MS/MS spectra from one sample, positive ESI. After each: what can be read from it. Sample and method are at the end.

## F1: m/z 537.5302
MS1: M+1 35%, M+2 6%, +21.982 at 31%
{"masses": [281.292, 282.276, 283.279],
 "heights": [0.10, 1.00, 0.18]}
Tentatively N-[2-(hexadecanoylamino)ethyl]hexadecanamide, CCCCCCCCCCCCCCCC(=O)NCCNC(=O)CCCCCCCCCCCCCCC or a related isomer (C34H68N2O2, [M+H]+). Likely class: Fatty Acyls. RT = 17.2 min CE 41.
Ranked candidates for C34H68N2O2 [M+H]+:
0.66 N-[2-(hexadecanoylamino)ethyl]hexadecanamide, CCCCCCCCCCCCCCCC(=O)NCCNC(=O)CCCCCCCCCCCCCCC
0.34 other
Annotated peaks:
281.292: C18H37N2+
282.276: C18H36NO+

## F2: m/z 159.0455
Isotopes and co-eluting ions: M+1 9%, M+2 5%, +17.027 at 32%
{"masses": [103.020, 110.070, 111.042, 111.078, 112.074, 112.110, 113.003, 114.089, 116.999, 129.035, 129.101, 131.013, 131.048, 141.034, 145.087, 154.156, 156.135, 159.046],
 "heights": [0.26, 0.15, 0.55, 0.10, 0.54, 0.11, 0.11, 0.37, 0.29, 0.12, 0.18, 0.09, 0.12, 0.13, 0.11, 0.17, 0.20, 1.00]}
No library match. Formula: undetermined. Neutral losses: H2O to 141.034, CH2O to 129.035, C3H6 to 116.999, CH4S to 111.042. RT = 17.3 min CE 10.

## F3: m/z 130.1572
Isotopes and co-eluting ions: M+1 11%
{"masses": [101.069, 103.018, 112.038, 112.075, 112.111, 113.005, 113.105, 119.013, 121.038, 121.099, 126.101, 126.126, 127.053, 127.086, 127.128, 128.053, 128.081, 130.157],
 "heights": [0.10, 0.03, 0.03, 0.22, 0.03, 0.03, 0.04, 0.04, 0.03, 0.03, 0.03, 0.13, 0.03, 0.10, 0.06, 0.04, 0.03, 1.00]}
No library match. Formula: undetermined. RT = 17.4 min CE 8.

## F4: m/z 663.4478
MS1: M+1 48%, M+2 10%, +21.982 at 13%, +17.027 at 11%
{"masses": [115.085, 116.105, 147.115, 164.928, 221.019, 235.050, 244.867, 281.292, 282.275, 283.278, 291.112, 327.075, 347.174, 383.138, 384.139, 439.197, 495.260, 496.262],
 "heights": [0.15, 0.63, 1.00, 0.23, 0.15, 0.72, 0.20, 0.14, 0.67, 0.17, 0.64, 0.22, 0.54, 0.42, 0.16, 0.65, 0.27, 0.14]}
Tentatively Tris(2,4-di-tert-butylphenyl)phosphate, CC(C)(C)c1ccc(OP(=O)(Oc2ccc(C(C)(C)C)cc2C(C)(C)C)Oc2ccc(C(C)(C)C)cc2C(C)(C)C)c(C(C)(C)C)c1 or a related isomer (C42H63O4P, [M+H]+). RT = 17.1 min CE 51.

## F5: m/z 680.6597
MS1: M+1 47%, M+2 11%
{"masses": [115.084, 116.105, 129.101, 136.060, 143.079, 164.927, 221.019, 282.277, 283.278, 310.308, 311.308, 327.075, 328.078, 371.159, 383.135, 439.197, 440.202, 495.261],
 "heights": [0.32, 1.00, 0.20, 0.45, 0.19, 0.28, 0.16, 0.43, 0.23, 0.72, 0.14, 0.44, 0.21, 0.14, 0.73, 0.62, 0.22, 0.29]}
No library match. Formula: undetermined. RT = 17.1 min CE 52.

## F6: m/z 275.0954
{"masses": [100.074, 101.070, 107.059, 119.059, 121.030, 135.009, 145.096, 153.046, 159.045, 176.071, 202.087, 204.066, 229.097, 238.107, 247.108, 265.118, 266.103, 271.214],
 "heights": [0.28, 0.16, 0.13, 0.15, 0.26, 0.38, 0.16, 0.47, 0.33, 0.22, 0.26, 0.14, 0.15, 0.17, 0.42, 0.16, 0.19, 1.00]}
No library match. Formula: undetermined. Small ions: 145.096 C6H13N2O2+, 119.059 C7H7N2+, 107.059 C6H7N2+. RT = 17.3 min CE 20.

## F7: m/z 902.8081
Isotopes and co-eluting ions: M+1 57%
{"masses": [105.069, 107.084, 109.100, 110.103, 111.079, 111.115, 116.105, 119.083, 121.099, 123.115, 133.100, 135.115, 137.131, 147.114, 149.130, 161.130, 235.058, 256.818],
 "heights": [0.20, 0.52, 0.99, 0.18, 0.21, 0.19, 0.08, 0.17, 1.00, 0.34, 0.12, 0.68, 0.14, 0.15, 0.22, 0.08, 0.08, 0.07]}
Ion formula C57H108NO6+; adduct and structure open. This scan alone may not settle the call. RT = 17.8 min CE 70.
Annotated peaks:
105.069: C8H9+
107.084: C8H11+
109.100: C8H13+
111.079: C7H11O+
111.115: C8H15+
123.115: C9H15+
133.100: C10H13+
137.131: C10H17+
235.058: C12H11O5+

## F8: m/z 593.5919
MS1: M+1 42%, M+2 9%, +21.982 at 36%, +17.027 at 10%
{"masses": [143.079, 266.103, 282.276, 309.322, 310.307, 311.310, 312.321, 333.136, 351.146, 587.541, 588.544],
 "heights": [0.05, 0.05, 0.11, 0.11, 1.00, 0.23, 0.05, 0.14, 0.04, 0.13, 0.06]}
Ion formula probably C38H77N2O2+. RT = 17.1 min CE 45.
Ranked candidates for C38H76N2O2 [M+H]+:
0.35 CCCCCCCCCCCCCCCCCC(=O)NCCNC(=O)CCCCCCCCCCCCCCCCC
0.17 N-(2-aminoethyl)-N-octadecanoyloctadecanamide, CCCCCCCCCCCCCCCCCC(=O)N(CCN)C(=O)CCCCCCCCCCCCCCCCC
0.48 other
Annotated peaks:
143.079: C6H11N2O2+
282.276: C18H36NO+
309.322: C20H41N2+
310.307: C20H40NO+

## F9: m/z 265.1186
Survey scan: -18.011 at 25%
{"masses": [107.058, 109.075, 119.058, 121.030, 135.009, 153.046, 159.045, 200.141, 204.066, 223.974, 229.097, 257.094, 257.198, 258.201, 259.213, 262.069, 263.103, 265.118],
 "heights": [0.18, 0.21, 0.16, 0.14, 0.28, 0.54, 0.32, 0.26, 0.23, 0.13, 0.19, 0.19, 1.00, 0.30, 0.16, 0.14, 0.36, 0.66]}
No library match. Formula: undetermined. Neutral losses: 2 H2O to 229.097. Small ions: 109.075 C6H9N2+. RT = 17.3 min CE 19.

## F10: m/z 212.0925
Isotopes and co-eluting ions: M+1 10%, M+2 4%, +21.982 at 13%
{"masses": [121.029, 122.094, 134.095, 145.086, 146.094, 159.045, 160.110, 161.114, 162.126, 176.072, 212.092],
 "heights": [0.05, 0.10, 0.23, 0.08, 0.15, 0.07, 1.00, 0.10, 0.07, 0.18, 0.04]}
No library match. Formula: undetermined. Neutral losses: 2 H2O to 176.072. Small ions: 146.094 C10H12N+, 134.095 C9H12N+. RT = 17.3 min CE 14.5.

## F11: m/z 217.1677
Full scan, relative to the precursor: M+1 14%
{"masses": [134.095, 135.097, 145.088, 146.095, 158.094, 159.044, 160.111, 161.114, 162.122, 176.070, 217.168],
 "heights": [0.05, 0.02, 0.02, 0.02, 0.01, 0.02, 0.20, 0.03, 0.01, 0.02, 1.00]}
Ion formula probably C14H21N2+. RT = 17.4 min CE 15.
Annotated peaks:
134.095: C9H12N+
145.088: C10H11N+•
146.095: C10H12N+
158.094: C11H12N+
160.111: C11H14N+
217.168: C14H21N2+ (precursor)

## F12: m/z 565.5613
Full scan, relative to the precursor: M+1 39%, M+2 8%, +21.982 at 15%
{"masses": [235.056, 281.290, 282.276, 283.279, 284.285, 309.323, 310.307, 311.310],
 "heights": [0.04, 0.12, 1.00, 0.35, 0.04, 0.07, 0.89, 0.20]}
Tentatively N-[2-(hexadecanoylamino)ethyl]octadecanamide, CCCCCCCCCCCCCCCCCC(=O)NCCNC(=O)CCCCCCCCCCCCCCC or a related isomer (C36H72N2O2, [M+H]+). Likely class: Fatty Acyls. RT = 17.6 min CE 43.
Ranked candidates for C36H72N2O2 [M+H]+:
0.65 N-[2-(hexadecanoylamino)ethyl]octadecanamide, CCCCCCCCCCCCCCCCCC(=O)NCCNC(=O)CCCCCCCCCCCCCCC
0.35 other
Annotated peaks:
282.276: C18H36NO+
309.323: C20H41N2+
310.307: C20H40NO+

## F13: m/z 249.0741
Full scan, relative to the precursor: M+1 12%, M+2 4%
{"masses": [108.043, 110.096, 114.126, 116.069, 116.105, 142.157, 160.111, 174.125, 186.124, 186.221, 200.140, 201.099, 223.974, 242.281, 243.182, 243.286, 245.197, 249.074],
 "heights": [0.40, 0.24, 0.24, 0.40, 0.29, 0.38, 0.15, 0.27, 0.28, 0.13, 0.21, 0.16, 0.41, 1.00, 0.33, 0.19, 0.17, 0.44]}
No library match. Formula: undetermined. Small ions: 116.069 C5H10NO2+. RT = 17.3 min CE 17.

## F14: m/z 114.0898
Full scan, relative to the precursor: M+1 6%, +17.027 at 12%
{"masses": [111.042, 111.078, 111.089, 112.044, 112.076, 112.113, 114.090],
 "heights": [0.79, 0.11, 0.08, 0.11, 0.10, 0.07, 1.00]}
Ion formula probably C6H12NO+. Possibly formed in the source. Much of the strong signal is not assigned to this ion. RT = 17.5 min CE 7.

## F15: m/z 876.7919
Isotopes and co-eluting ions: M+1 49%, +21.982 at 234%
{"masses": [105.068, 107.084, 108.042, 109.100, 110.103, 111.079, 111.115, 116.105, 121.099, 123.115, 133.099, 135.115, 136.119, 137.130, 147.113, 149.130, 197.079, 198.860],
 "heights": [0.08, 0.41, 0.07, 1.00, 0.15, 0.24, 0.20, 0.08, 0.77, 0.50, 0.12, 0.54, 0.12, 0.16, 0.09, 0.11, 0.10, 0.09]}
Ion formula probably C55H104NO6+. The selected precursor is its M+2 isotope peak. RT = 17.7 min CE 68.

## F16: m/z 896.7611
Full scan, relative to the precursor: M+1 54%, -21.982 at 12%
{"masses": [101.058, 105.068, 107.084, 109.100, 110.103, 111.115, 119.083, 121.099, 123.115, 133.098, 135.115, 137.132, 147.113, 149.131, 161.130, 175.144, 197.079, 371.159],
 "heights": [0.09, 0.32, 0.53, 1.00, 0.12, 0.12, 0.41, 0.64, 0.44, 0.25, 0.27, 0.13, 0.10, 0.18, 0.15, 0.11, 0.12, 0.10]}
Ion formula probably C57H102NO6+. RT = 17.5 min CE 69.
Annotated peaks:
101.058: C5H9O2+
105.068: C8H9+
107.084: C8H11+
109.100: C8H13+
121.099: C9H13+
123.115: C9H15+
135.115: C10H15+
137.132: C10H17+
149.131: C11H17+
197.079: C10H13O4+

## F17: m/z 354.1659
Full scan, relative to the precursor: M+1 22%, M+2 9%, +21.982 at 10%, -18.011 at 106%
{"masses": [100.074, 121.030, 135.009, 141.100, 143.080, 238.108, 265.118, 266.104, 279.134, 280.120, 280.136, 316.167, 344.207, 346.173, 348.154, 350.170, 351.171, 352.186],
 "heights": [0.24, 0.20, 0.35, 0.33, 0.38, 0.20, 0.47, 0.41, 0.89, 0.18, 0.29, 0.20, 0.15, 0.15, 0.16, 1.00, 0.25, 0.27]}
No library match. Formula: undetermined. Neutral losses: C2H5NO2 to 279.134. Small ions: 143.080 C6H11N2O2+. RT = 17.1 min CE 26.

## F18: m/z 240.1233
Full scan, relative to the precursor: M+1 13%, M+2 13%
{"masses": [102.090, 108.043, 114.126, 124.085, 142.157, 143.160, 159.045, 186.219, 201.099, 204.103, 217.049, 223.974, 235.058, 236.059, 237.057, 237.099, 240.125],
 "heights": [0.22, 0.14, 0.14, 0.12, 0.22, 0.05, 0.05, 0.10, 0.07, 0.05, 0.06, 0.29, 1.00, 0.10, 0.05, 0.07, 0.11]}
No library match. Formula: undetermined. Small ions: 142.157 C9H20N+, 114.126 C7H16N+. RT = 17.4 min CE 17.

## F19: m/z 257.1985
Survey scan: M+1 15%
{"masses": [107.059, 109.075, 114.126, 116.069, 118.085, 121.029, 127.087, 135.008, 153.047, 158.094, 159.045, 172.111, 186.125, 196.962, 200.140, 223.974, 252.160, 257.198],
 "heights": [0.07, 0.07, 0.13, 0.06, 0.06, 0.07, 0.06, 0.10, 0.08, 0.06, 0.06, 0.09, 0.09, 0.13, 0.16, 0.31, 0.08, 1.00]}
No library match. Formula: undetermined. Small ions: 172.111 C12H14N+, 158.094 C11H12N+, 114.126 C7H16N+, 109.075 C6H9N2+, 107.059 C6H7N2+. RT = 17.2 min CE 18.

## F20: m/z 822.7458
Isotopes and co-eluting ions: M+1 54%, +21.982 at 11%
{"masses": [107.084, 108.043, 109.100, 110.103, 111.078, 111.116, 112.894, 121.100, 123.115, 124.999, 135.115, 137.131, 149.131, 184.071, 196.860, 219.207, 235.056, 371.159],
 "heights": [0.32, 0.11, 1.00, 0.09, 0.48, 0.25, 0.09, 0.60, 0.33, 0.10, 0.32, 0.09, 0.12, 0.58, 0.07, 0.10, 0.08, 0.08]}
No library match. Formula: undetermined. Small ions: 149.131 C11H17+, 137.131 C10H17+, 123.115 C9H15+, 121.100 C9H13+, 111.116 C8H15+, 109.100 C8H13+, 107.084 C8H11+. RT = 17.7 min CE 63.

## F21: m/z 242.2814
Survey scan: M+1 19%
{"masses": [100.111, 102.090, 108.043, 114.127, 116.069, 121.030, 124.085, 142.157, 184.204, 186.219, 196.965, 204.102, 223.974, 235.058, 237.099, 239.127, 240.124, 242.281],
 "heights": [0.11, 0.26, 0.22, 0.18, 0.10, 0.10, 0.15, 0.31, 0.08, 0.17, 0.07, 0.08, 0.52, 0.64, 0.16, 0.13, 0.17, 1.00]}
Ion formula probably C16H36N+. This scan alone may not settle the call. Much of the strong signal is not assigned to this ion. RT = 17.4 min CE 17.

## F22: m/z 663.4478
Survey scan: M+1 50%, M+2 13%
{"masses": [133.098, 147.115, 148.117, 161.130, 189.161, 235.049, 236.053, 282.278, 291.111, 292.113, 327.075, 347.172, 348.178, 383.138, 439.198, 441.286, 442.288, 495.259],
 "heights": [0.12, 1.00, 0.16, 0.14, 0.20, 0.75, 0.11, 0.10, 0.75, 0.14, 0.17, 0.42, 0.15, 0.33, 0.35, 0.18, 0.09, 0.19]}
Tentatively Tris(2,4-di-tert-butylphenyl)phosphate, CC(C)(C)c1ccc(OP(=O)(Oc2ccc(C(C)(C)C)cc2C(C)(C)C)Oc2ccc(C(C)(C)C)cc2C(C)(C)C)c(C(C)(C)C)c1 or a related isomer (C42H63O4P, [M+H]+). RT = 17.5 min CE 51.
Ranked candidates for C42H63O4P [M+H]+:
0.10 Tris(2,4-di-tert-butylphenyl)phosphate, CC(C)(C)c1ccc(OP(=O)(Oc2ccc(C(C)(C)C)cc2C(C)(C)C)Oc2ccc(C(C)(C)C)cc2C(C)(C)C)c(C(C)(C)C)c1
0.90 other
Annotated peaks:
147.115: C11H15+
189.161: C14H21+
235.049: C12H12O3P+
291.111: C16H20O3P+
327.075: C18H16O4P+
347.172: C20H28O3P+
383.138: C22H24O4P+
439.198: C26H32O4P+
495.259: C30H40O4P+

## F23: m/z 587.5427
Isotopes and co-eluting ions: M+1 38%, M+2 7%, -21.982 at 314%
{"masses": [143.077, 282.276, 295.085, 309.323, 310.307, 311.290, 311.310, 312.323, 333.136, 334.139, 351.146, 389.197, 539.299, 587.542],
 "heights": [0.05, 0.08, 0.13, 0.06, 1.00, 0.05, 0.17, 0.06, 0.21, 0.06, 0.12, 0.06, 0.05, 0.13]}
Likely formula C36H72N2O2 ([M+Na]+, ion C36H72N2NaO2+). This ion alone may not settle the call. RT = 17.2 min CE 45.
Annotated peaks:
143.077: C4H12N2NaO2+
282.276: C18H36NO+
309.323: C20H41N2+
310.307: C20H40NO+
311.290: C20H39O2+
312.323: C20H42NO+
587.542: C36H72N2NaO2+ (precursor)

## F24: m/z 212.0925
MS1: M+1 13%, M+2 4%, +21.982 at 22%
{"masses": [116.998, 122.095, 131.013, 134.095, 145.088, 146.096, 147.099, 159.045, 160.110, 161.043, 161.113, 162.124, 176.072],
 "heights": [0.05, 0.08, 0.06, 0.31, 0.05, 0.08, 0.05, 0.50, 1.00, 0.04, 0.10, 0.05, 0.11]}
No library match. Formula: undetermined. Neutral losses: 2 H2O to 176.072. Small ions: 146.096 C10H12N+, 134.095 C9H12N+, 122.095 C8H12N+. RT = 17.8 min CE 14.5.

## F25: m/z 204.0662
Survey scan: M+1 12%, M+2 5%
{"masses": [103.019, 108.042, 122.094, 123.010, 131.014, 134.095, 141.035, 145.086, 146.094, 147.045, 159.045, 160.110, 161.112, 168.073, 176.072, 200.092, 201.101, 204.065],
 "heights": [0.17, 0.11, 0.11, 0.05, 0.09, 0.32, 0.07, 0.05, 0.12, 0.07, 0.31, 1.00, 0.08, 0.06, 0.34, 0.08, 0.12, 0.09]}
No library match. Formula: undetermined. Neutral losses: CO to 176.072, CH3NO to 159.045. RT = 17.4 min CE 14.

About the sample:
Organism: Homo sapiens
Instrument: Agilent 6550 QTOF
Material: follicular fluid
Method: HILIC positive mode
Run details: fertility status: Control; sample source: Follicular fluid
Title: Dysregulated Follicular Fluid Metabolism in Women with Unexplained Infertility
